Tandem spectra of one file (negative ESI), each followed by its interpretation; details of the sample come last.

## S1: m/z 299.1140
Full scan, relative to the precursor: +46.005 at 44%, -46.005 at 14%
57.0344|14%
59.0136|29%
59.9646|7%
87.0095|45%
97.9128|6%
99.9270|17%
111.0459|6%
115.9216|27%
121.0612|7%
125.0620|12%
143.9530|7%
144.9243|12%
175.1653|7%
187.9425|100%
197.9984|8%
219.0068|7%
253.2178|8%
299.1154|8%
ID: By mass alone: 111.0459 C6H7O2-, 87.0095 C3H3O3-, 59.0136 C2H3O2-, 57.0344 C3H5O-. Retention 32.9 min. CE 30.

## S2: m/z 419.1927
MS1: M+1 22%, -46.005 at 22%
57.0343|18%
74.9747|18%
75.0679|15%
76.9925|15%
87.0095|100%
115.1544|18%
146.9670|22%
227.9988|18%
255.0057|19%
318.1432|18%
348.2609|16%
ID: Tentative composition C19H31O10-. Much of the strong signal is not assigned to this ion. Retention 32.1 min. CE 30.

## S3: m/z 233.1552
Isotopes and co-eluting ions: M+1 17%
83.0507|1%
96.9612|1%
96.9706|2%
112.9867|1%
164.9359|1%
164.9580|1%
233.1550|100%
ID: Tentative composition C15H21O2-. A better scan would help confirm this. Retention 33.0 min. CE 30.

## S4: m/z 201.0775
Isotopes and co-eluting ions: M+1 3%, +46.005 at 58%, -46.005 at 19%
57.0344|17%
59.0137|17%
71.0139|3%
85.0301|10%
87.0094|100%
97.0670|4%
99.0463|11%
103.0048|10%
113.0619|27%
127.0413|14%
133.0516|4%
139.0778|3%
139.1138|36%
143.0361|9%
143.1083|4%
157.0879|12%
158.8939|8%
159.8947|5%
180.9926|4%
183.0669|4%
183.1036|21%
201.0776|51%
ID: Tentative composition C9H13O5-. Retention 32.5 min. CE 30.
Peak assignments: m/z 57.0344 C3H5O-; m/z 59.0137 C2H3O2-; m/z 85.0301 C4H5O2-; m/z 87.0094 C3H3O3-; m/z 97.0670 C6H9O-; m/z 143.0361 C6H7O4-; m/z 157.0879 C8H13O3-; m/z 183.0669 C9H11O4-; m/z 201.0776 C9H13O5- precursor

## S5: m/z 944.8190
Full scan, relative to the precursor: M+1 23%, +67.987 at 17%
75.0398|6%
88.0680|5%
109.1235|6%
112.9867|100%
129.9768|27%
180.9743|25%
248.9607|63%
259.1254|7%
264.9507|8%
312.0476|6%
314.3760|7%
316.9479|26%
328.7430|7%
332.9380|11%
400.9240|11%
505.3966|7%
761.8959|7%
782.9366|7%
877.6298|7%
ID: Reads as salt cluster ion (C14H10O24F6Na10K-). Retention 32.0 min. CE 30.

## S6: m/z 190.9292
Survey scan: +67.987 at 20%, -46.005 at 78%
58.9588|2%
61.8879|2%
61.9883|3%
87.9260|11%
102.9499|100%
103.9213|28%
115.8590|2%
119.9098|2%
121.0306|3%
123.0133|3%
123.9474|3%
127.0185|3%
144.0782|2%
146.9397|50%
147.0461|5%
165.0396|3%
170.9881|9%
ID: Likely inorganic or metal-containing ion. Retention 31.2 min. CE 30.

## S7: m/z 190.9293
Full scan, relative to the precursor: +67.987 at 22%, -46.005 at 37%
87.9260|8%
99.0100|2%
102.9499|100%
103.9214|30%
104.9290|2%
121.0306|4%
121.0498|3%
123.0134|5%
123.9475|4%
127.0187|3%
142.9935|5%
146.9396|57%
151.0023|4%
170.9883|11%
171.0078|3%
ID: Likely inorganic or metal-containing ion. Retention 29.8 min. CE 30.

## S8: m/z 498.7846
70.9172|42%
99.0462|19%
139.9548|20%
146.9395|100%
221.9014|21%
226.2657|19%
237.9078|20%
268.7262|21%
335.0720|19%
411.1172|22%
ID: Likely inorganic or metal-containing ion. Retention 31.6 min. CE 30.

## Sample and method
Organism: Homo sapiens
MS platform: Thermo Q Exactive Orbitrap
Sample: strain: MiaPaCa-2; extract: methanol/MTBE/water lipid extraction (upper MTBE phase); material: pancreatic cancer cells; chromatography: Reversed phase; Cadenza CD-C18 HPLC column (3.0 μm) 2.0 mm i.d. x 150 mm length (Imtakt, CD025)
Data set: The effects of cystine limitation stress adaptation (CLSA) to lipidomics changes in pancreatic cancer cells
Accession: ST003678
